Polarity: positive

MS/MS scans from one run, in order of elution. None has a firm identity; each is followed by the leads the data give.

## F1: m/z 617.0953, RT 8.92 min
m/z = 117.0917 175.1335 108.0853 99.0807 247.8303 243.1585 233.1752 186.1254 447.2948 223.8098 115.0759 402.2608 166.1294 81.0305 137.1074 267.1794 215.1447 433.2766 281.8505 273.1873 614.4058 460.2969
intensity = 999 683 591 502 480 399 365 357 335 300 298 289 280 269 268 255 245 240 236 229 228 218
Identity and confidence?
Fragments with one fitting formula: 137.1074 C8H13N2+, 115.0759 C6H11O2+, 99.0807 C6H11O+. No confident formula. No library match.

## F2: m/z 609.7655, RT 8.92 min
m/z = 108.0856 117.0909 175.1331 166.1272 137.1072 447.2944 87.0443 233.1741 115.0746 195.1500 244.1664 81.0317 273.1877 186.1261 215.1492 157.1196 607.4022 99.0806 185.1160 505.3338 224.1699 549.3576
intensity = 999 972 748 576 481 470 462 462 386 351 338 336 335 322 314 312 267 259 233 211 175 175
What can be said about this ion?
Fragments with one fitting formula: 137.1072 C8H13N2+, 117.0909 C6H13O2+, 99.0806 C6H11O+, 87.0443 C4H7O2+. No confident formula. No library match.

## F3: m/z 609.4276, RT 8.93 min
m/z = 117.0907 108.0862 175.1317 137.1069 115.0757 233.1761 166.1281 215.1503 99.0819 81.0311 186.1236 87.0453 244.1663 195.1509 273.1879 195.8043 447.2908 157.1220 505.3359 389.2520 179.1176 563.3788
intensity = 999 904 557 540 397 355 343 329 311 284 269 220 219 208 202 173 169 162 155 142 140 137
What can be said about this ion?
Fragments with one fitting formula: 157.1220 C9H17O2+, 137.1069 C8H13N2+, 117.0907 C6H13O2+, 115.0757 C6H11O2+. No confident formula. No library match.
